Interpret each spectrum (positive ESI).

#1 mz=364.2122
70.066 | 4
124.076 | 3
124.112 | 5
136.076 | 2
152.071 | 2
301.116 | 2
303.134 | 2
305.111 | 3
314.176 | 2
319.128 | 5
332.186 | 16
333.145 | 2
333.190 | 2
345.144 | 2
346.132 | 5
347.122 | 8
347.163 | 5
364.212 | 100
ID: C20H30NO5+; most likely C20H29NO5 as [M+H]+. No structure assigned. This scan alone may not settle the call. Elutes at 216 s.
Peak formulas, by exact mass: m/z 70.066 C4H8N+; m/z 124.076 C7H10NO+; m/z 124.112 C8H14N+; m/z 136.076 C8H10NO+; m/z 152.071 C8H10NO2+; m/z 314.176 C19H24NO3+ (CH6O2 lost); m/z 332.186 C19H26NO4+ (CH4O lost); m/z 364.212 C20H30NO5+ precursor

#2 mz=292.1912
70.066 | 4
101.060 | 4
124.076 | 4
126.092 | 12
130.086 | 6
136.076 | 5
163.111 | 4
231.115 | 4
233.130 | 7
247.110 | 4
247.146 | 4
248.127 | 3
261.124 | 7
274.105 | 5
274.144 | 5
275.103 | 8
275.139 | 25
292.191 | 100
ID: Best ion formula, uncertain: C17H26NO3+. The call may need more than this one scan. Elutes at 217 s.

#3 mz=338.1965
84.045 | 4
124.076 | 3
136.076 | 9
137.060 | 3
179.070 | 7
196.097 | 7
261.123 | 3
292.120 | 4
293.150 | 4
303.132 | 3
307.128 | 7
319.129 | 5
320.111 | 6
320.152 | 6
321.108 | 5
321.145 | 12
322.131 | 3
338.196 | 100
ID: C18H28NO5+; most likely C18H27NO5 as [M+H]+. No structure assigned. Elutes at 218 s.

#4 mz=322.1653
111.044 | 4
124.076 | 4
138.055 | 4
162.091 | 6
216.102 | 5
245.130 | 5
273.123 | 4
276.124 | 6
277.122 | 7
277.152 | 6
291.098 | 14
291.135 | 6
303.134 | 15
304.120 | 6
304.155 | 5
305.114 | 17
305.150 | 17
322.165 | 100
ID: Likely metal adduct ion. Elutes at 218 s.

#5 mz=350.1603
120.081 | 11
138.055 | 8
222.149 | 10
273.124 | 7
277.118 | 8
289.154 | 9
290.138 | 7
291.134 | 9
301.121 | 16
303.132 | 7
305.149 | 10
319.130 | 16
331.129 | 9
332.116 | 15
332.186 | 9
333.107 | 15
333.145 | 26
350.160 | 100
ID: Best ion formula, uncertain: C18H24NO6+. The call may need more than this one scan. Elutes at 218 s.

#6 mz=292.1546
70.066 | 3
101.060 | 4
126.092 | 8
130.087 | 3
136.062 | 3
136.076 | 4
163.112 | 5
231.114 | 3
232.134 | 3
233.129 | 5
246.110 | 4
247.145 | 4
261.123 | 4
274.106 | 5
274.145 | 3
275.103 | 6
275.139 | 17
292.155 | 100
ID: C16H22NO4+; most likely C16H21NO4 as [M+H]+. No structure assigned. This scan alone may not settle the call. Elutes at 218 s.
Peak formulas, by exact mass: m/z 70.066 C4H8N+; m/z 101.060 C5H9O2+; m/z 126.092 C7H12NO+; m/z 130.087 C6H12NO2+; m/z 136.062 C4H10NO4+; m/z 136.076 C8H10NO+; m/z 163.112 C11H15O+; m/z 232.134 C14H18NO2+ (C2H4O2 lost); m/z 274.145 C16H20NO3+ (H2O lost); m/z 292.155 C16H22NO4+ precursor

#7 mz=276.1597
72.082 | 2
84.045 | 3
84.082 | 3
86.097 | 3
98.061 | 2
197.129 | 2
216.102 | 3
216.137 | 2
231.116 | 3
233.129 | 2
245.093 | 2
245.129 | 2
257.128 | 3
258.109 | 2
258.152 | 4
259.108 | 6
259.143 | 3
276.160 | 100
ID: C16H22NO3+; most likely C16H21NO3 as [M+H]+. No structure assigned. This scan alone may not settle the call. Elutes at 219 s.
Peak formulas, by exact mass: m/z 72.082 C4H10N+; m/z 84.045 C4H6NO+; m/z 84.082 C5H10N+; m/z 86.097 C5H12N+; m/z 98.061 C5H8NO+; m/z 216.102 C13H14NO2+ (C3H8O lost); m/z 276.160 C16H22NO3+ precursor

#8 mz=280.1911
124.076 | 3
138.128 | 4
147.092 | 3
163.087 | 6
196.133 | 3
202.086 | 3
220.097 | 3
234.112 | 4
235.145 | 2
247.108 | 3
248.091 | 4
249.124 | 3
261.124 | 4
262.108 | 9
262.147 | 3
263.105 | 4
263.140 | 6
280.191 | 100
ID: Best ion formula, uncertain: C16H26NO3+. This scan alone may not settle the call. Elutes at 220 s.

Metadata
Listed for the study as a whole: Synechococcus, environmental samples
Instrument: Q Exactive
Method: Pos mode, MS2
Material: marine DOM
Data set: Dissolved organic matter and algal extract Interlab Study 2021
Tags: Marine water, Phytoplankton
